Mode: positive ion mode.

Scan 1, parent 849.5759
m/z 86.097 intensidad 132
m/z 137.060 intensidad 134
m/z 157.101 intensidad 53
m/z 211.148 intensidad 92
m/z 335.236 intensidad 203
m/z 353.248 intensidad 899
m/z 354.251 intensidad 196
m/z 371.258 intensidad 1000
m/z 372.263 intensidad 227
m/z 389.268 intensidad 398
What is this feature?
By mass alone: 157.101 C12H13+, 86.097 C5H12N+. Observed at 3.4 min.

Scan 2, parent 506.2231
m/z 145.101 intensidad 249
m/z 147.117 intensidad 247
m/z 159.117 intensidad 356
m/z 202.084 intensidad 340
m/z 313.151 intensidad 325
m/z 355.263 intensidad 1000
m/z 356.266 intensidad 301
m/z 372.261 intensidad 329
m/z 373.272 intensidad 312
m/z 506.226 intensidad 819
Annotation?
Likely formula C26H33N3O6 ([M+Na]+, ion C26H33N3NaO6+). Observed at 3.6 min.
Peak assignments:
  m/z 506.226 precursor
  m/z 313.151 C16H22N2NaO3+
  m/z 159.117 C12H15+
  m/z 147.117 C11H15+
  m/z 145.101 C11H13+

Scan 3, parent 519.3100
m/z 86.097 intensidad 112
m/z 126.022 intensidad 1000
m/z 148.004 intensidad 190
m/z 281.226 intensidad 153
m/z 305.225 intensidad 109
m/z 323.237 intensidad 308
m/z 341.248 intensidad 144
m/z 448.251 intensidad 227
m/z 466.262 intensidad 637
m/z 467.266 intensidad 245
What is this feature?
Likely formula C25H43NO7S ([M+NH4]+, ion C25H47N2O7S+). Observed at 2.8 min.
Peak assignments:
  m/z 466.262 C25H40NO5S+
  m/z 448.251 C25H38NO4S+
  m/z 341.248 C23H33O2+
  m/z 281.226 C21H29+
  m/z 126.022 C2H8NO3S+
  m/z 86.097 C5H12N+
Ranked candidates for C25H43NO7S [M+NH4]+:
  CC(CC(=O)NCCS(=O)(=O)O)C1CCC2C3C(O)C(O)C4CC(O)CCC4(C)C3CCC12C (in silico) (10%)
  CC(CC(=O)NCCS(=O)(=O)O)C1CCC2C3C(O)CC4CC(O)CCC4(C)C3CC(O)C12C (8%)
  other (82%)

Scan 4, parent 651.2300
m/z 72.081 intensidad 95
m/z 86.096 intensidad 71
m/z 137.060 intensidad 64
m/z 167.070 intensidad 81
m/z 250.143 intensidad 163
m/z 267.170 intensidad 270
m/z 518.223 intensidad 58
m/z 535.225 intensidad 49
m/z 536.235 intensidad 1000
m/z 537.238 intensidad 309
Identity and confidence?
By mass alone: 86.096 C5H12N+, 72.081 C4H10N+. Observed at 3.0 min.

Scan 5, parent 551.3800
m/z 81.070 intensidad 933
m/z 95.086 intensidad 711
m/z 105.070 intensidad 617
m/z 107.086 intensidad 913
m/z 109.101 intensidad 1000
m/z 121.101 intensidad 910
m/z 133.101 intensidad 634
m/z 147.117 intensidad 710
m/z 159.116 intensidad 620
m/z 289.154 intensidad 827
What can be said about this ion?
By mass alone: 159.116 C12H15+, 147.117 C11H15+, 133.101 C10H13+, 121.101 C9H13+, 109.101 C8H13+, 107.086 C8H11+, 105.070 C8H9+, 95.086 C7H11+, 81.070 C6H9+. Observed at 4.0 min.

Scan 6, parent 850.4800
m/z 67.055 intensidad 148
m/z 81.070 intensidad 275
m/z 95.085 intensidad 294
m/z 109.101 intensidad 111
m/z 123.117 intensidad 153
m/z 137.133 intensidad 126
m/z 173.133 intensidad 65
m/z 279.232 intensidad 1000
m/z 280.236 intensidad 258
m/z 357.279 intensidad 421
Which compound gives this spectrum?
By mass alone: 173.133 C13H17+, 137.133 C10H17+, 123.117 C9H15+, 109.101 C8H13+, 95.085 C7H11+, 81.070 C6H9+, 67.055 C5H7+. Observed at 4.3 min.

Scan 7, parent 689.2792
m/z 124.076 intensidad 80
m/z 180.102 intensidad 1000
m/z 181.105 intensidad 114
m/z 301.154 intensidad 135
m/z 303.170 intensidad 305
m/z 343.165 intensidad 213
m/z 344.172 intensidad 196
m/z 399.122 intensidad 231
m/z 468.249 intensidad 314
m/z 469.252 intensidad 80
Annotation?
Ion formula probably C34H42N4NaO10+. This ion alone may not settle the call. Observed at 3.2 min.
Peak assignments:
  m/z 180.102 C10H14NO2+
  m/z 124.076 C7H10NO+

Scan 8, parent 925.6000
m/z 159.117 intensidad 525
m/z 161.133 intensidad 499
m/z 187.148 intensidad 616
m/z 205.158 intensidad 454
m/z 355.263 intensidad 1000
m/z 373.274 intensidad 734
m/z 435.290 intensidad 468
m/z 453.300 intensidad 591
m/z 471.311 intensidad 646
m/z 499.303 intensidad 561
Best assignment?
By mass alone: 161.133 C12H17+, 159.117 C12H15+. Observed at 4.1 min.

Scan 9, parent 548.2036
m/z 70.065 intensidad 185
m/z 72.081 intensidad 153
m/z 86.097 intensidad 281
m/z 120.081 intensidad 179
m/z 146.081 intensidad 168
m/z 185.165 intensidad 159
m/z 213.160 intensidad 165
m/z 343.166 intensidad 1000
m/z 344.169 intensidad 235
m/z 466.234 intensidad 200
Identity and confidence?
Likely formula C29H29N3O8 ([M+H]+, ion C29H30N3O8+). A better scan would help confirm this. Observed at 2.8 min.
Peak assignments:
  m/z 343.166 C19H23N2O4+
  m/z 213.160 C11H21N2O2+
  m/z 146.081 C6H12NO3+
  m/z 120.081 C8H10N+
  m/z 86.097 C5H12N+
  m/z 72.081 C4H10N+
  m/z 70.065 C4H8N+
Ranked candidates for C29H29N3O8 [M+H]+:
  CC(=O)NC1Cc2cccc(c2)Oc2cc(ccc2O)CC(C(=O)O)NC(=O)C(Cc2ccc(O)cc2)NC1=O (30%)
  CC(=O)NC1Cc2ccc(cc2)Oc2cc(ccc2O)CC(C(=O)O)N=C(O)C(Cc2ccc(O)cc2)N=C1O (16%)
  other (54%)

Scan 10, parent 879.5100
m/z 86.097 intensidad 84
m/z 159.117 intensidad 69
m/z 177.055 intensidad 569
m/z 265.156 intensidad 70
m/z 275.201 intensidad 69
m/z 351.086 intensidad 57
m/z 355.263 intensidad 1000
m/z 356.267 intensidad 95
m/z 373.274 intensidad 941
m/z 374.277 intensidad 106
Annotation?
By mass alone: 159.117 C12H15+, 86.097 C5H12N+. Observed at 3.8 min.

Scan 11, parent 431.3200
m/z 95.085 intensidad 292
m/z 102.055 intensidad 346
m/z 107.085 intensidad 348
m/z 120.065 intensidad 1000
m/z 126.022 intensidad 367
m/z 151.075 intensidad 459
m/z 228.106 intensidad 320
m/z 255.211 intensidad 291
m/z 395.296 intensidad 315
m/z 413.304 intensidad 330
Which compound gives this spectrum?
By mass alone: 120.065 C4H10NO3+, 107.085 C8H11+, 102.055 C4H8NO2+, 95.085 C7H11+. Observed at 3.4 min.

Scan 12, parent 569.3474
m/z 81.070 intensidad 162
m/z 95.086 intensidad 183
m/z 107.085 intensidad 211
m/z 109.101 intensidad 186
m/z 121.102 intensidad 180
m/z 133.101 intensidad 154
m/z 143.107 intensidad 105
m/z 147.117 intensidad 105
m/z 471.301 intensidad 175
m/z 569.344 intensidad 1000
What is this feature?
By mass alone: 147.117 C11H15+, 133.101 C10H13+, 121.102 C9H13+, 109.101 C8H13+, 107.085 C8H11+, 95.086 C7H11+, 81.070 C6H9+. Observed at 4.0 min.

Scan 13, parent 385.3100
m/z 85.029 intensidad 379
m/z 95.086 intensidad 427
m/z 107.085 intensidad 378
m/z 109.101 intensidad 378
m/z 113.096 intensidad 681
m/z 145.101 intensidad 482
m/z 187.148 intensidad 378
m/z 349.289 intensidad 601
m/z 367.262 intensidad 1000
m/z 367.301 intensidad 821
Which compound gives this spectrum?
Composition C26H41O2+; not identified further. Observed at 4.4 min.
Peak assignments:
  m/z 367.301 C26H39O+
  m/z 349.289 C26H37+
  m/z 187.148 C14H19+
  m/z 145.101 C11H13+
  m/z 113.096 C7H13O+
  m/z 109.101 C8H13+
  m/z 107.085 C8H11+
  m/z 95.086 C7H11+
  m/z 85.029 C4H5O2+
Ranked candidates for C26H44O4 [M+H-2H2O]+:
  CCC(=O)CCC(C)C1CCC2C3C(O)CC4CC(O)CCC4(C)C3CC(O)C12C (42%)
  CCC(=O)CCC(C)C1CCC2C3CC(O)C4CC(O)CCC4(C)C3CC(O)C12C (5%)
  CC(=O)CCC(C)C1CCC2C3C(O)CC4(C)CC(O)CCC4(C)C3CC(O)C12C (4%)
  CCC(=O)CCC(C)C1CCC2C3CC(O)C4(O)CC(O)CCC4(C)C3CCC12C (in silico) (3%)
  other (46%)

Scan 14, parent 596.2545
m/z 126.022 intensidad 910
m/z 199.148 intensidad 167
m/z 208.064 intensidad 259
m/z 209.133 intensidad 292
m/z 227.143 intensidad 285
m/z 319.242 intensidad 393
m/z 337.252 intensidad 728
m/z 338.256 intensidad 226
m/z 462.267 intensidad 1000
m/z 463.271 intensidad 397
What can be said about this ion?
[M+H]+ of C26H45NO10S2; a weak lead is 3-Sulfocholyltaurine, CC(CCC(=O)NCCS(=O)(=O)O)C1CCC2C3C(O)CC4CC(OS(=O)(=O)O)CCC4(C)C3CC(O)C12C or something close to it. Observed at 3.0 min.
Peak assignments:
  m/z 337.252 C24H33O+
  m/z 319.242 C24H31+
  m/z 227.143 C16H19O+
  m/z 209.133 C16H17+
  m/z 208.064 C7H14NO4S+
  m/z 199.148 C15H19+
  m/z 126.022 C2H8NO3S+
Ranked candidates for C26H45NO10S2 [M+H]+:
  3-Sulfocholyltaurine, CC(CCC(=O)NCCS(=O)(=O)O)C1CCC2C3C(O)CC4CC(OS(=O)(=O)O)CCC4(C)C3CC(O)C12C (40%)
  CC(CCC(=O)NCCS(=O)(=O)O)C1CCC2C3C(OS(=O)(=O)O)CC4CC(O)CCC4(C)C3CC(O)C12C (13%)
  CC(CCC(=O)NCCS(=O)(=O)O)C1CCC2C3C(OS(=O)(=O)O)C(O)C4CC(O)CCC4(C)C3CCC12C (6%)
  other (41%)

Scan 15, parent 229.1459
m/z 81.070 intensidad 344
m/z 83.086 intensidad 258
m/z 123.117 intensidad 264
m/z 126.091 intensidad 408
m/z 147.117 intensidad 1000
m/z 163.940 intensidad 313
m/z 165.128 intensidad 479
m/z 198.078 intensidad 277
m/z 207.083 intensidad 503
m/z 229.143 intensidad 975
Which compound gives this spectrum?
By mass alone: 123.117 C9H15+, 83.086 C6H11+, 81.070 C6H9+. Observed at 2.9 min.

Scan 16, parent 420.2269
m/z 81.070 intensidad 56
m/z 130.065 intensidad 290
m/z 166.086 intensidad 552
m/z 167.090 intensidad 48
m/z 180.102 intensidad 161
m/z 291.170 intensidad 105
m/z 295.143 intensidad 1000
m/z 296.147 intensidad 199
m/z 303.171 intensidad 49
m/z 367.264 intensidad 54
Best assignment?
Likely formula C25H29N3O3 ([M+H]+, ion C25H30N3O3+). Observed at 4.2 min.
Peak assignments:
  m/z 303.171 C17H23N2O3+
  m/z 295.143 C18H19N2O2+
  m/z 291.170 C16H23N2O3+
  m/z 180.102 C10H14NO2+
  m/z 166.086 C9H12NO2+
  m/z 130.065 C9H8N+
  m/z 81.070 C6H9+

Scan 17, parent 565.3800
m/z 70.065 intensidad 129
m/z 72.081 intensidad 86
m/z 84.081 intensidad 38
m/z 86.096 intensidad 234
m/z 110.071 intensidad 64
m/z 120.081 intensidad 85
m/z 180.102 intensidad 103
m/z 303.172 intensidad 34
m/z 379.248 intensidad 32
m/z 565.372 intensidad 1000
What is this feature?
By mass alone: 120.081 C8H10N+, 86.096 C5H12N+, 84.081 C5H10N+, 72.081 C4H10N+, 70.065 C4H8N+. Observed at 2.9 min.

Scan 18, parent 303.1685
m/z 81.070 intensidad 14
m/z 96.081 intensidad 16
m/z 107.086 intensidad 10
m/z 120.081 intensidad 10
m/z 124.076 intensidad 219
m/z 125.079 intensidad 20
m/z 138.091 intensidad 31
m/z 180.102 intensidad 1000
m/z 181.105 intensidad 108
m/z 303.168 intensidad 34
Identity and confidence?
Ion formula probably C17H23N2O3+. Observed at 3.6 min.
Peak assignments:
  m/z 303.168 precursor
  m/z 180.102 C10H14NO2+
  m/z 124.076 C7H10NO+

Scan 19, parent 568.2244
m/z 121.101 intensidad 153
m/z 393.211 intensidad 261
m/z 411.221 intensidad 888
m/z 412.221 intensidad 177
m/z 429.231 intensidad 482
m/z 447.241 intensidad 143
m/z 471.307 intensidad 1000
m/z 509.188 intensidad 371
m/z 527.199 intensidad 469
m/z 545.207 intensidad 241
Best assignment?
By mass alone: 121.101 C9H13+. Observed at 3.8 min.

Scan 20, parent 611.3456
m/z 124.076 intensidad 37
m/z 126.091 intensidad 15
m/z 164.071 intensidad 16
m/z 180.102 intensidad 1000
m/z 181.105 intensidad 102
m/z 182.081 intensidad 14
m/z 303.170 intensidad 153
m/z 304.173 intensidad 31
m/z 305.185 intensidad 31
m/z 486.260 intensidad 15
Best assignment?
Ion formula probably C33H47N4O7+. Likely class: Tetrapyrroles and derivatives. Observed at 3.7 min.
Peak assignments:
  m/z 303.170 C17H23N2O3+
  m/z 180.102 C10H14NO2+

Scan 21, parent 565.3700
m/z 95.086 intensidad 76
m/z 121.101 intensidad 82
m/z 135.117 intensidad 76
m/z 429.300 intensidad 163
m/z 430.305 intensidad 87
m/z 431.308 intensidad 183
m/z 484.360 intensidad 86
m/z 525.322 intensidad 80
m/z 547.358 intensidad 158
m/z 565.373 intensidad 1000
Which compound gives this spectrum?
Losses from the precursor: H2O to 547.358. By mass alone: 135.117 C10H15+, 121.101 C9H13+, 95.086 C7H11+. Observed at 3.8 min.

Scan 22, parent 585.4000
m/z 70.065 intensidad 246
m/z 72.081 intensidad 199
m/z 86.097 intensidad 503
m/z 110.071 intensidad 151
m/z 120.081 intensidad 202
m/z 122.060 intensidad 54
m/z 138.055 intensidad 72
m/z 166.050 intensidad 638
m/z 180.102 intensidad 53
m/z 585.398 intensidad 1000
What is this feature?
By mass alone: 120.081 C8H10N+, 86.097 C5H12N+, 72.081 C4H10N+, 70.065 C4H8N+. Observed at 2.9 min.

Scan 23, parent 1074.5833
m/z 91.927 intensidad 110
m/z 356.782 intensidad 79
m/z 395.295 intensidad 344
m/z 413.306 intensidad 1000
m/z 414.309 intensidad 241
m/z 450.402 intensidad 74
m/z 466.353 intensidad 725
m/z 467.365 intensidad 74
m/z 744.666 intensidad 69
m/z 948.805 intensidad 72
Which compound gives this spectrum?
Ion formula probably C54H92NO16S2+. This ion alone may not settle the call. Observed at 4.4 min.
Peak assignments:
  m/z 467.365 C35H47+
  m/z 395.295 C27H39O2+

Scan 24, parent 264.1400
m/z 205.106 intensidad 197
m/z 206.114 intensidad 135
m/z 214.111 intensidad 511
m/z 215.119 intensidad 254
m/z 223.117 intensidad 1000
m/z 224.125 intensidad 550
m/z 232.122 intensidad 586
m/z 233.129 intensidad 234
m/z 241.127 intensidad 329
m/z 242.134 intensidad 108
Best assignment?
No confident match or formula. Observed at 4.3 min.

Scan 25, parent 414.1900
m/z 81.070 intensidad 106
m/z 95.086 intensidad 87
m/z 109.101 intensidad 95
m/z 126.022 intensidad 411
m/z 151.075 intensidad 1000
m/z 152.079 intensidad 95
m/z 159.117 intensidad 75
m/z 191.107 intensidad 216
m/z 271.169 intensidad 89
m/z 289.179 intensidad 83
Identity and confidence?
By mass alone: 159.117 C12H15+, 109.101 C8H13+, 95.086 C7H11+, 81.070 C6H9+. Observed at 3.4 min.

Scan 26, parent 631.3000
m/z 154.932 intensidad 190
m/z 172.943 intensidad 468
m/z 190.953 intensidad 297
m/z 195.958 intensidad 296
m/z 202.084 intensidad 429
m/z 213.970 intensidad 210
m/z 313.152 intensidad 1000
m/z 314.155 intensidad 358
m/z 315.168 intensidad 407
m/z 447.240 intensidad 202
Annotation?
Not annotated. Observed at 3.8 min.

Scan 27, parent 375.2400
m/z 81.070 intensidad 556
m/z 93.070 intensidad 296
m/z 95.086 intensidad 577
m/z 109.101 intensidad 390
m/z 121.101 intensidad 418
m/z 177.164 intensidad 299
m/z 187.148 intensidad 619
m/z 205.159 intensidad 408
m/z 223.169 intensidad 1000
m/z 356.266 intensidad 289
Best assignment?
Tentative formulas, best first: C19H35O7+ (score 0.22, explains 95%). By mass alone: 121.101 C9H13+, 109.101 C8H13+, 95.086 C7H11+, 93.070 C7H9+, 81.070 C6H9+. Observed at 3.6 min.

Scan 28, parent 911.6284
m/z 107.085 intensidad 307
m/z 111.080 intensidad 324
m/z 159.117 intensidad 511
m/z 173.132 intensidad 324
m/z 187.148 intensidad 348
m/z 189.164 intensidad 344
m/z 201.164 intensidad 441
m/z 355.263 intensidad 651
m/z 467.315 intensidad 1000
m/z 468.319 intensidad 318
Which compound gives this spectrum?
By mass alone: 173.132 C13H17+, 159.117 C12H15+, 107.085 C8H11+. Observed at 4.1 min.

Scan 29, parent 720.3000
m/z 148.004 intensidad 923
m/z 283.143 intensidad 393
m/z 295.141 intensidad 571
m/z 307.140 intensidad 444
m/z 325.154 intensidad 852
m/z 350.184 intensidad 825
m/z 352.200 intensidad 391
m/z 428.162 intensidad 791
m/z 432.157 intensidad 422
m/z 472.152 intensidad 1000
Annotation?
Ion formula probably C35H47N5NaO8S+. Observed at 3.2 min.

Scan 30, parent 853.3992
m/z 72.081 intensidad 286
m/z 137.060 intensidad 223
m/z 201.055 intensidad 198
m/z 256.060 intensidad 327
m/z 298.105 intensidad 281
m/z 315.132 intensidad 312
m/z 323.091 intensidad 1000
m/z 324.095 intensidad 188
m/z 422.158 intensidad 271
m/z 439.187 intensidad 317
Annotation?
By mass alone: 72.081 C4H10N+. Observed at 3.4 min.

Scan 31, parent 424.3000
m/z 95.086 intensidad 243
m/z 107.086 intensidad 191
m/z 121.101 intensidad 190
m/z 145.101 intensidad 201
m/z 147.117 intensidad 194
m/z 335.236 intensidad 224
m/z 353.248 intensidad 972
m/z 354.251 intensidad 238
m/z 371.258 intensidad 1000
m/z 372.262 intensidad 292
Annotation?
By mass alone: 147.117 C11H15+, 145.101 C11H13+, 121.101 C9H13+, 107.086 C8H11+, 95.086 C7H11+. Observed at 4.2 min.

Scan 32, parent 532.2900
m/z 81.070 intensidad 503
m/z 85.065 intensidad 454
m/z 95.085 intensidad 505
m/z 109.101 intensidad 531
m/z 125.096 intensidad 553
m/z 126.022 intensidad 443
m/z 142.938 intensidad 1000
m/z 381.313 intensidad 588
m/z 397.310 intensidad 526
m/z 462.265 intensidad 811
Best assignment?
By mass alone: 109.101 C8H13+, 95.085 C7H11+, 81.070 C6H9+. Observed at 3.7 min.

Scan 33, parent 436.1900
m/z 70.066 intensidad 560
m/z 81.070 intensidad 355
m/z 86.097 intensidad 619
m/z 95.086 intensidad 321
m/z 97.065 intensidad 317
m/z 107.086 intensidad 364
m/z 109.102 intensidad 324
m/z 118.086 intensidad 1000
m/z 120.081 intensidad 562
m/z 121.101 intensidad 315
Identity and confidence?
Tentative formulas, best first: C21H30N3O5S+ (score 0.14, explains 100%). By mass alone: 121.101 C9H13+, 120.081 C8H10N+, 118.086 C5H12NO2+, 109.102 C8H13+, 107.086 C8H11+, 95.086 C7H11+, 86.097 C5H12N+, 81.070 C6H9+, 70.066 C4H8N+. Observed at 3.0 min.

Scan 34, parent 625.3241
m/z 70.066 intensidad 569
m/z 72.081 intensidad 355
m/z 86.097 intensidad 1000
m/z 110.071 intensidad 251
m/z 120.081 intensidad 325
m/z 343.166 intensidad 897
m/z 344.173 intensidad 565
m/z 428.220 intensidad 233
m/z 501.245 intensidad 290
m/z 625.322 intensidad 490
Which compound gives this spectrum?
Ion formula probably C33H45N4O8+. This ion alone may not settle the call. Observed at 2.8 min.
Peak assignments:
  m/z 625.322 precursor
  m/z 501.245 C28H37O8+
  m/z 343.166 C19H23N2O4+
  m/z 120.081 C8H10N+
  m/z 110.071 C5H8N3+
  m/z 86.097 C5H12N+
  m/z 72.081 C4H10N+
  m/z 70.066 C4H8N+

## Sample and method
Source: Mus musculus
Mass spectrometer: Q Exactive
Preparation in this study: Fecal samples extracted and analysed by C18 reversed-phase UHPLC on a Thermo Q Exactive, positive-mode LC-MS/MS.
Latitude and longitude as deposited: 42.06 N, 87.67 W
Treatment: control (no sleep disruption)
Material: feces
Medium: high-fat diet
Time: day 4 of sleep disruption
Strain: C57BL/6N
Method: C18 RP UHPLC, Q Exactive, positive mode
Title: ONR MouseStudy
Keywords: Sleep Disruption
MassIVE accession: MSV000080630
